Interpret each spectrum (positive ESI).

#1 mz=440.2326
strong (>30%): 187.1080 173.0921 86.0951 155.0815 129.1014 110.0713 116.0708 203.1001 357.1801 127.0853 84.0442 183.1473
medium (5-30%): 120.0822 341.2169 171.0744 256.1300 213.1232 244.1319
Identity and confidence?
Small ions: 116.0708 C5H10NO2+, 86.0951 C5H12N+, 84.0442 C4H6NO+. Often a marker: 86.0951 (leucine or isoleucine immonium), 84.0442 (glutamate or glutamine fragment); isomers are possible. No confident formula. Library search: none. It comes off at 2.4 min.

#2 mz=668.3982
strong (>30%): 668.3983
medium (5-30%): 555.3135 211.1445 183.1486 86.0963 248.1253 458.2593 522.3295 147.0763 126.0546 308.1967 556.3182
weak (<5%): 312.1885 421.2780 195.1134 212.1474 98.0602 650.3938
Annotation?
[M+H]+ of C31H53N7O9; a weak lead is CCC(C)C(N)C(=O)N1CCCC1C(=O)N1CCCC1C(=O)NC(CC(C)C)C(=O)NC(C(=O)NC(CCC(N)=O)C(=O)O)C(C)O or something close to it. Likely class: Polypeptides. (p = 0.52). It comes off at 2.5 min.
Possible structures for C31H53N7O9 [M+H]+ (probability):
  CCC(C)C(N)C(=O)N1CCCC1C(=O)N1CCCC1C(=O)NC(CC(C)C)C(=O)NC(C(=O)NC(CCC(N)=O)C(=O)O)C(C)O (0.24)
  something else (0.76)
Peak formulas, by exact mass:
  86.0963 = C5H12N+
  98.0602 = C5H8NO+
  126.0546 = C6H8NO2+
  147.0763 = C5H11N2O3+
  183.1486 = C10H19N2O+
  195.1134 = C10H15N2O2+
  211.1445 = C11H19N2O2+
  308.1967 = C16H26N3O3+
  458.2593 = C20H36N5O7+
  668.3983 = C31H54N7O9+ precursor

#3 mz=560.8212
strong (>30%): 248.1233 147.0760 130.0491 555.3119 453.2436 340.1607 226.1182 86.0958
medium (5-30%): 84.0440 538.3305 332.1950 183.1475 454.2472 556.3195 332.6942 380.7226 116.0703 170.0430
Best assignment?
Small ions: 130.0491 C5H8NO3+, 116.0703 C5H10NO2+, 86.0958 C5H12N+, 84.0440 C4H6NO+. Often a marker: 86.0958 (leucine or isoleucine immonium), 84.0440 (glutamate or glutamine fragment); isomers are possible. No confident formula. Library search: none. It comes off at 2.6 min.

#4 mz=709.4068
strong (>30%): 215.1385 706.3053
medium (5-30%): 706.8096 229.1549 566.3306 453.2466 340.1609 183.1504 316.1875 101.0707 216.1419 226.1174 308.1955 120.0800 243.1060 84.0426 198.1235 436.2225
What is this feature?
Small ions: 101.0707 C4H9N2O+. No confident formula. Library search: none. It comes off at 2.7 min.

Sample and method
Organism listed for the study: Homo sapiens
Mass spectrometer: maXis
Setting: aerobic
Extract: SPE, 100% methanol elution
Method: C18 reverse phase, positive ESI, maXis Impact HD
Strain: Streptococcus intermedius F0413
Medium: brain heart infusion broth
Material: culture supernatant
Dataset: HMP cultures full set
Accession: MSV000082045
